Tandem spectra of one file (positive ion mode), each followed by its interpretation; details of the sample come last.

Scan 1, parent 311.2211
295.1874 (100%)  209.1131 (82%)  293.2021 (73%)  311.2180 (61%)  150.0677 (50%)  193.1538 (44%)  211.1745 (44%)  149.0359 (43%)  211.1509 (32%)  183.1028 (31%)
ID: Best ion formula, uncertain: C18H31O4+. This scan alone may not settle the call. Much of the strong signal is not assigned to this ion. tR 3.9 min.

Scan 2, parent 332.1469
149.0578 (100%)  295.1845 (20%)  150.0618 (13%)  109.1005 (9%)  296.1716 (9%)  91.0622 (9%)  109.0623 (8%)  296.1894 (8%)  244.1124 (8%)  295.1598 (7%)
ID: Best ion formula, uncertain: C18H22NO5+. This scan alone may not settle the call. Much of the strong signal is not assigned to this ion. tR 3.9 min.

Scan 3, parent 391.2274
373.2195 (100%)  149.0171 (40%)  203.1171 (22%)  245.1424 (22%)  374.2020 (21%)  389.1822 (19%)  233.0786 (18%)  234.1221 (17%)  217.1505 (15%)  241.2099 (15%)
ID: Best ion formula, uncertain: C19H35O8+. This scan alone may not settle the call. Much of the strong signal is not assigned to this ion. tR 3.9 min.

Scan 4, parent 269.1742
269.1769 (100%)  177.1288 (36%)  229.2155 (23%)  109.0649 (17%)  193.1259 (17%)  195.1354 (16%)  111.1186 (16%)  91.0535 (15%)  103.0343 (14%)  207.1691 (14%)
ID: Best ion formula, uncertain: C15H25O4+. This scan alone may not settle the call. tR 4.0 min.

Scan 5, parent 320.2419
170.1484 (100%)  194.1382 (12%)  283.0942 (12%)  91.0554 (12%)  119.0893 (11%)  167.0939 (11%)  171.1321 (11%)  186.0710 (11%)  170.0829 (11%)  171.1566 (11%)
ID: Composition C16H34NO5+; not identified further. This scan alone may not settle the call. Much of the strong signal is not assigned to this ion. tR 4.0 min.

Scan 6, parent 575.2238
337.1014 (100%)[C18H18NaO5+]  261.1083 (46%)[C13H18NaO4+]  338.1035 (16%)  262.1143 (4%)  365.1237 (3%)  365.1465 (2%)
ID: Best ion formula, uncertain: C31H36NaO9+. Estimated probability 0.60. tR 4.0 min.

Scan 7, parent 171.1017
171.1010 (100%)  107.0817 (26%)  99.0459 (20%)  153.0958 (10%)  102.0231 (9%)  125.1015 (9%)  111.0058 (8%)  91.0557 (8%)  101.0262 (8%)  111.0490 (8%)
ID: Best ion formula, uncertain: C9H15O3+. tR 4.1 min.

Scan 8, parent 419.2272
401.2148 (100%)[C20H33O8+ (loss of H2O)]  227.1288 (31%)[C12H19O4+ (loss of C8H16O5)]  419.2270 (31%)[C20H35O9+ precursor]  231.1242 (26%)[C11H19O5+ (loss of C9H16O4)]  213.1172 (24%)  245.1413 (19%)[C12H21O5+ (loss of C8H14O4)]  383.2124 (17%)  402.2134 (13%)  401.1546 (12%)  227.0984 (12%)
ID: Best ion formula, uncertain: C20H35O9+. tR 4.1 min.

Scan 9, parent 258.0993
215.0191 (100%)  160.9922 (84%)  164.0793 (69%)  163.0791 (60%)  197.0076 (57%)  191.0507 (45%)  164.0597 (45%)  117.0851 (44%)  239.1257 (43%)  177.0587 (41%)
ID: Unassigned. tR 4.1 min.

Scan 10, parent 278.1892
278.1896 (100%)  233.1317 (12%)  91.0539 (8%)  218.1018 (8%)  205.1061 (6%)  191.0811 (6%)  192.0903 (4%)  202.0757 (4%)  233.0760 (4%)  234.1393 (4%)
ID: Composition C20H24N+; not identified further. tR 4.2 min.

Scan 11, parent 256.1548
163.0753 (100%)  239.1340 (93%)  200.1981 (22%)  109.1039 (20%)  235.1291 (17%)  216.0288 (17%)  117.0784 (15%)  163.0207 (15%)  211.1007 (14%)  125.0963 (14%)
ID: Best ion formula, uncertain: C13H22NO4+. This scan alone may not settle the call. Much of the strong signal is not assigned to this ion. tR 4.2 min.

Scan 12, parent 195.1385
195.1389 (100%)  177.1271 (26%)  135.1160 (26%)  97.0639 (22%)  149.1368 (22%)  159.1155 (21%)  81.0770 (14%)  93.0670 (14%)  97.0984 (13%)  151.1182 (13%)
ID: Ion C12H19O2+, likely [M+H]+ of C12H18O2; structure open. tR 4.2 min.

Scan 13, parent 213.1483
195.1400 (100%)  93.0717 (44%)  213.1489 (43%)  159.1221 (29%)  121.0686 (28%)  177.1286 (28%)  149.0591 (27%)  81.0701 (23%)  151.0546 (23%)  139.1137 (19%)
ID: Ion C12H21O3+, likely [M+H]+ of C12H20O3; structure open. Much of the strong signal is not assigned to this ion. tR 4.2 min.

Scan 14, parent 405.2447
387.2378 (100%)[C20H35O7+ (loss of H2O)]  245.1373 (44%)[C12H21O5+ (loss of C8H16O3)]  227.1294 (27%)[C12H19O4+ (loss of C8H18O4)]  388.2439 (25%)  369.2296 (24%)[C20H33O6+ (loss of 2 H2O)]  125.0972 (19%)[C8H13O+]  189.1122 (15%)[C9H17O4+]  369.1803 (8%)  218.1461 (8%)  217.1365 (8%)
ID: Best ion formula, uncertain: C20H37O8+. tR 4.2 min.

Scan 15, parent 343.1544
163.0763 (100%)[C10H11O2+ (loss of C10H12O3)]  105.0340 (17%)[C7H5O+]  164.0796 (10%)  163.0303 (5%)  163.0109 (4%)  97.0712 (4%)  137.0653 (4%)  127.0793 (4%)  325.1942 (4%)  227.1204 (4%)
ID: Tentatively Di(propylene glycol) dibenzoate, CC(COCC(C)OC(=O)c1ccccc1)OC(=O)c1ccccc1 or a related isomer (C20H22O5, [M+H]+). This scan alone may not settle the call. Estimated probability 0.69. tR 4.2 min.
Possible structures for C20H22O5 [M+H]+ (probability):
- Di(propylene glycol) dibenzoate, CC(COCC(C)OC(=O)c1ccccc1)OC(=O)c1ccccc1, p=0.35
- 2-(2-benzoyloxypropoxy)propyl benzoate, CC(COC(=O)c1ccccc1)OCC(C)OC(=O)c1ccccc1, p=0.06
- 3-(3-benzoyloxypropoxy)propyl benzoate, O=C(OCCCOCCCOC(=O)c1ccccc1)c1ccccc1, p=0.04
- none of these, p=0.55

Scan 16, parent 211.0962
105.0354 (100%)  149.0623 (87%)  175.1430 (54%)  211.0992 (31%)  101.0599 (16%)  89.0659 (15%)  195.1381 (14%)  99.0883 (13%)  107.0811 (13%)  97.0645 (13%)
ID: Best ion formula, uncertain: C11H15O4+. This scan alone may not settle the call. Much of the strong signal is not assigned to this ion. tR 4.2 min.

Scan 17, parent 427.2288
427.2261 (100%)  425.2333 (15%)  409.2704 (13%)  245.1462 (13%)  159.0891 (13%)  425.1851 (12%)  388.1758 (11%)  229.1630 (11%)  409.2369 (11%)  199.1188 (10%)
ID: Composition C20H36NaO8+; not identified further. This ion alone may not settle the call. tR 4.2 min.

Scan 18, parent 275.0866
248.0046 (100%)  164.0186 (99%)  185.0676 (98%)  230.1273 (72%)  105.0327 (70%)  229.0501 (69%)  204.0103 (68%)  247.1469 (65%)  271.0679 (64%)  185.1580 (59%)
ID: Composition C13H16NaO5+; not identified further. This ion alone may not settle the call. tR 4.2 min.

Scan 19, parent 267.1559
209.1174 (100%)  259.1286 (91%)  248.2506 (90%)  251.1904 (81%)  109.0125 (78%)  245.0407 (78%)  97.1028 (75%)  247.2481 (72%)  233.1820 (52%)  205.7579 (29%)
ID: Best ion formula, uncertain: C15H23O4+. This scan alone may not settle the call. tR 4.3 min.

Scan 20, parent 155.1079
109.1028 (100%)[C8H13+ (loss of CH2O2)]  155.1048 (28%)  137.0982 (13%)  110.1056 (13%)  107.0881 (8%)  95.0821 (7%)  111.1072 (6%)  109.0543 (6%)  99.0482 (5%)  99.0370 (5%)
ID: Ion C9H15O2+, likely [M+H]+ of C9H14O2; structure open. This scan alone may not settle the call. Estimated probability 0.87. tR 4.3 min.
Possible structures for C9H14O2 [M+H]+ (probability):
- 4-methyl-2-propan-2-yl-2,3-dihydropyran-6-one, CC1=CC(=O)OC(C(C)C)C1, p=0.30
- 2-nonen-4-olide, CCCCCC1C=CC(=O)O1, p=0.13
- 2-butan-2-yl-2,3-dihydropyran-6-one, CCC(C)C1CC=CC(=O)O1, p=0.03
- 2-butyl-3-methyl-2H-furan-5-one, CCCCC1OC(=O)C=C1C, p=0.03
- 2-(3-methylcyclohexen-1-yl)acetic acid, CC1C=C(CC(=O)O)CCC1, p=0.03
- none of these, p=0.48

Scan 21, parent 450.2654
415.2374 (100%)[C21H35O8+ (loss of H2O + NH3)]  227.1286 (98%)[C12H19O4+]  245.1392 (64%)[C12H21O5+]  416.2336 (20%)  189.1121 (19%)[C9H17O4+]  249.1498 (19%)  228.1266 (17%)  397.2062 (16%)  125.0945 (15%)[C8H13O+]  247.1551 (14%)[C12H23O5+]
ID: Best ion formula, uncertain: C21H40NO9+. tR 4.4 min.

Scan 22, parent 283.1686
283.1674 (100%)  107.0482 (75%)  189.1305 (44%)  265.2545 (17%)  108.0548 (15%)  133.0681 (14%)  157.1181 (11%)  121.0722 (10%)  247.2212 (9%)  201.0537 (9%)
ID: Composition C19H23O2+; not identified further. This scan alone may not settle the call. tR 4.4 min.

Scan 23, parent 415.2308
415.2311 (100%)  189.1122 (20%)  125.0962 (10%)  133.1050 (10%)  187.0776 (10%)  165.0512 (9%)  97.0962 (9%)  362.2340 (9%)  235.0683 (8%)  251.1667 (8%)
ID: Best ion formula, uncertain: C21H35O8+. May be an in-source fragment. tR 4.4 min.

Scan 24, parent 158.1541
158.1539 (100%)[C9H20NO+ precursor]  102.0912 (19%)[C5H12NO+ (loss of C4H8)]  141.0916 (9%)
ID: Ion C9H20NO+, likely [M+H]+ of C9H19NO; structure open. This scan alone may not settle the call. Estimated probability 0.81. tR 4.4 min.

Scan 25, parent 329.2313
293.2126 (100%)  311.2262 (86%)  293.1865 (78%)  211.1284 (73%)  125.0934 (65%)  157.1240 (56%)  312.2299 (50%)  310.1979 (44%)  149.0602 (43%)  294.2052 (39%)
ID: Best ion formula, uncertain: C18H33O5+. Much of the strong signal is not assigned to this ion. tR 4.4 min.

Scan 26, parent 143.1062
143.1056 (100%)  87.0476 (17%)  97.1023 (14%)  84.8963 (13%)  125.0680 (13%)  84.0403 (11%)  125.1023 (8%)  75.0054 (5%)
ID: Ion C8H15O2+, likely [M+H]+ of C8H14O2; structure open. tR 4.4 min.

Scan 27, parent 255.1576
195.1360 (100%)[C12H19O2+ (loss of C2H4O2)]  255.1585 (74%)[C14H23O4+ precursor]  163.0785 (30%)  193.1579 (26%)[C13H21O+ (loss of CH2O3)]  239.1423 (20%)  85.0925 (18%)  137.0972 (16%)[C9H13O+ (loss of C5H10O3)]  139.0781 (16%)  98.9830 (15%)  167.1423 (15%)[C11H19O+ (loss of C3H4O3)]
ID: Best ion formula, uncertain: C14H23O4+. This ion alone may not settle the call. Estimated probability 0.53. tR 4.5 min.

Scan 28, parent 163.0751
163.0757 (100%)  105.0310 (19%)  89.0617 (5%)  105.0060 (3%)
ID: Composition C10H11O2+; not identified further. This scan alone may not settle the call. tR 4.6 min.

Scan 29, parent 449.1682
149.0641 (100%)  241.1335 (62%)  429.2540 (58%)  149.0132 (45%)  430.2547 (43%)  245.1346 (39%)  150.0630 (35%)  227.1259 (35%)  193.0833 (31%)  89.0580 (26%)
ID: Fragments with one fitting formula: 89.0580 C4H9O2+. tR 4.6 min.

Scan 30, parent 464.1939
237.0767 (100%)[C12H13O5+]  193.0868 (69%)[C11H13O3+]  341.0955 (67%)  149.0598 (48%)[C9H9O2+]  149.0220 (30%)[C8H5O3+]  447.1600 (23%)  341.0521 (14%)  148.9921 (13%)  161.1317 (12%)[C12H17+]  211.0749 (11%)[C14H11O2+]
ID: Best ion formula, uncertain: C23H30NO9+. This scan alone may not settle the call. Estimated probability 0.74. tR 4.6 min.

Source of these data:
Source: Homo sapiens
Instrument: maXis
Clinical group: deceased
Treatment: decomposition of donor body outdoors
Method: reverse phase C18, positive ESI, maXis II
Material: skin swab
Extract: 80% methanol
Dataset: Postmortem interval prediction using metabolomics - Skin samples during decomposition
